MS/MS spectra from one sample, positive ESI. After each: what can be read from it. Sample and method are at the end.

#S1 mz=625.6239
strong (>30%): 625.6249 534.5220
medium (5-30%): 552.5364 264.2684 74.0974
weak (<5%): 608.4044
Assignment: By mass alone: 74.0974 C4H12N+. Tentative formulas, best first: C39H81N2O3+ 0.19. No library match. RT 426 s.

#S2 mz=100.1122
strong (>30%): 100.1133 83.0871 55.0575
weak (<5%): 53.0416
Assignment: Ion formula C6H14N+; adduct and structure open. RT 414 s.

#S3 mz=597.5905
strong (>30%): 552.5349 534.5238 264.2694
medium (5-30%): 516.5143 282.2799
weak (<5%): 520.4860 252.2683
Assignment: Likely inorganic or metal-containing ion. RT 429 s.

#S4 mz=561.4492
strong (>30%): 561.4523 [C35H61O5+ (precursor)]
medium (5-30%): 477.3946 [C30H53O4+ loss of C5H8O] 291.1575 [C17H23O4+] 207.1023 [C12H15O3+]
weak (<5%): 513.5306 477.3723 [C33H49O2+ loss of C2H12O3] 309.1826 309.1677 [C17H25O5+] 291.1794 263.1672 [C16H23O3+] 249.1463 [C15H21O3+] 231.1387 [C15H19O2+] 225.1086 209.1501 179.1100 151.0407 [C8H7O3+] 85.1019 [C6H13+] 57.0733
Assignment: C35H61O5+; most likely C35H60O5 as [M+H]+. No structure assigned. RT 423 s.

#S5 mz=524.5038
strong (>30%): 506.4958 [C33H64NO2+ loss of H2O] 236.2368 [C16H30N+]
medium (5-30%): 489.4776 488.4773 254.2483 [C16H32NO+] 224.2390 [C15H30N+] 184.0722 133.1414 132.1397 [C7H18NO+] 116.1059 [C6H14NO+] 102.1256 100.1130 [C6H14N+] 88.1147 59.0611
weak (<5%): 134.1160 [C6H16NO2+]
Assignment: Probably Cer 33:1;O2, C33H65NO3, as [M+H]+. RT 394 s.

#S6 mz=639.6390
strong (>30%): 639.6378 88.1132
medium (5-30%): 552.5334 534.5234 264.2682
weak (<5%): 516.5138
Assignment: By mass alone: 88.1132 C5H14N+. Tentative formulas, best first: C40H83N2O3+ 0.35. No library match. RT 422 s.

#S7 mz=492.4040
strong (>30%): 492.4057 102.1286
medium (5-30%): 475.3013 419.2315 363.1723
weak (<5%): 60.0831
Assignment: By mass alone: 102.1286 C6H16N+. Tentative formulas, best first: C30H54NO4+ 0.28. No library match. RT 444 s.

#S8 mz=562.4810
strong (>30%): 517.4617 [C34H61O3+ loss of CH3NO]
medium (5-30%): 545.4553 [C35H61O4+ loss of NH3] 207.1022 [C12H15O3+] 88.1129 [C5H14N+]
Assignment: Tentative composition C35H64NO4+. A better scan would help confirm this. RT 449 s.

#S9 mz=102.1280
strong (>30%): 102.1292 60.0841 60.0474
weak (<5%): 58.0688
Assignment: Tentative composition C6H16N+. RT 387 s.

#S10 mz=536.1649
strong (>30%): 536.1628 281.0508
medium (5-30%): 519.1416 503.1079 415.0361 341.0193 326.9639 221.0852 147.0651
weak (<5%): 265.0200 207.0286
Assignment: Likely siloxane background ion. RT 417 s.

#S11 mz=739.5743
strong (>30%): 739.5707 [C40H81N2NaO6P+ (precursor)]
medium (5-30%): 680.4973 [C37H72NNaO6P+ loss of C3H9N] 556.5057
Assignment: Probably SM 35:1;O2, C40H81N2O6P, as [M+Na]+. RT 383 s.

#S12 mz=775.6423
strong (>30%): 717.5889 [C40H82N2O6P+ loss of C2H6N2]
medium (5-30%): 775.6431 [C42H88N4O6P+ (precursor)] 184.0730
Assignment: Tentative composition C42H88N4O6P+. This ion alone may not settle the call. RT 370 s.

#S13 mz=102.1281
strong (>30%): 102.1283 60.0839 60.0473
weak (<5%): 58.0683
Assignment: Tentative composition C6H16N+. RT 415 s.

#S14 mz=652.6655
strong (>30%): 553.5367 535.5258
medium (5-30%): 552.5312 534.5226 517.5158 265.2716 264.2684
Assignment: Likely inorganic or metal-containing ion. RT 429 s.

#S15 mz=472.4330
strong (>30%): 472.4309 455.4117 [C28H55O4+ loss of NH3] 437.3947 [C28H53O3+ loss of H2O + NH3] 414.2672 413.2627
medium (5-30%): 129.0556 [C6H9O3+] 111.0453 [C6H7O2+] 102.1291 101.0611 [C5H9O2+] 88.1135
weak (<5%): 427.3767 [C26H51O4+ loss of C2H7N] 132.1361
Assignment: Tentative composition C28H58NO4+. A better scan would help confirm this. RT 341 s.
Candidates for C28H54O4 [M+NH4]+, with the chance of each: 6-docosoxy-6-oxohexanoic acid, CCCCCCCCCCCCCCCCCCCCCCOC(=O)CCCCC(=O)O (13%); other (87%)

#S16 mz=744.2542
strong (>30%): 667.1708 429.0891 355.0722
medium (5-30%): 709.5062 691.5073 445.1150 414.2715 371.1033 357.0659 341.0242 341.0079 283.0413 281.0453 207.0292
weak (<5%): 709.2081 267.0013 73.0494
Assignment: Likely siloxane background ion. RT 401 s.

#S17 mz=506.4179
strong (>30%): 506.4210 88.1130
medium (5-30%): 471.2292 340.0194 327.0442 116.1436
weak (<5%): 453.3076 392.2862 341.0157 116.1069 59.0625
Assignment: By mass alone: 116.1436 C7H18N+, 88.1130 C5H14N+. No formula scored well. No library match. RT 400 s.

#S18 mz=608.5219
strong (>30%): 608.5229 [C37H70NO5+ (precursor)] 88.1131 [C5H14N+]
weak (<5%): 591.3640 563.4630 [C35H63O5+ loss of C2H7N] 559.4330 413.2677
Assignment: Tentative composition C37H70NO5+. RT 361 s.

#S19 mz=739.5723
strong (>30%): 739.5678 [C40H81N2NaO6P+ (precursor)]
medium (5-30%): 680.4967 [C37H72NNaO6P+ loss of C3H9N] 556.5048
Assignment: C40H81N2NaO6P+; most likely C40H81N2O6P as [M+Na]+. No structure assigned. RT 367 s.

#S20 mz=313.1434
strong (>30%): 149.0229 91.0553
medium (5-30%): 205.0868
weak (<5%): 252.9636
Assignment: Tentative formulas, best first: C19H21O4+ 0.58. If right, neutral C19H20O4, [M+H]+. Under C19H21O4+: fragment formulas: 205.0868 C12H13O3+, 149.0229 C8H5O3+, 91.0553 C7H7+. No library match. RT 388 s.

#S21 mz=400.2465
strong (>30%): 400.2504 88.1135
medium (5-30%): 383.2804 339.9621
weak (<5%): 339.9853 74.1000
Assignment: By mass alone: 88.1135 C5H14N+. Tentative formulas, best first: C24H34NO4+ 0.14. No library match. RT 450 s.

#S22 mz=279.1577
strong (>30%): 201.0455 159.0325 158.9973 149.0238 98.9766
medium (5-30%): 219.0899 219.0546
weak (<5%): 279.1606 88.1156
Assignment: Likely calcium adduct ion: CaC10H27N2O4+. RT 388 s.

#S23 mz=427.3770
strong (>30%): 427.3810 [C26H51O4+ (precursor)] 297.2374 185.1187 [C10H17O3+]
medium (5-30%): 323.0213 139.1154 121.1030 [C9H13+] 102.1334 88.1149
Assignment: C26H51O4+; most likely C26H50O4 as [M+H]+. No structure assigned. Likely class: Fatty Acyls. A better scan would help confirm this. RT 343 s.
Candidates for C26H50O4 [M+H]+, with the chance of each: bis (2ethylhexyl) sebacate, CCCCC(CC)COC(=O)CCCCCCCCC(=O)OCC(CC)CCCC (6%); Dioctyl sebacate, CCCCCCCCOC(=O)CCCCCCCCC(=O)OCCCCCCCC (5%); other (89%)

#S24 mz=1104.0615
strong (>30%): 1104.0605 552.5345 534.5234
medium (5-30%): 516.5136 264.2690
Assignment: Tentative composition C70H139N2O6+. Some main peaks are unassigned, so the spectrum may be mixed. RT 427 s.

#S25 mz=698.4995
strong (>30%): 698.4969 [C42H68NO7+ (precursor)] 681.4671 [C42H65O7+ loss of NH3]
medium (5-30%): 119.0867 [C9H11+]
Assignment: Tentative composition C42H68NO7+. RT 367 s.
Candidates for C42H64O7 [M+NH4]+, with the chance of each: CCCCCCCCCCCCCCCCCC(=O)OCC(O)C1OC(c2ccc(C)c(C)c2)OC2COC(c3ccc(C)c(C)c3)OC21 (14%); other (86%)

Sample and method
Organism or sample type: Rattus norvegicus
Method: RP LC-QTOF
Material: lipid standards
Title: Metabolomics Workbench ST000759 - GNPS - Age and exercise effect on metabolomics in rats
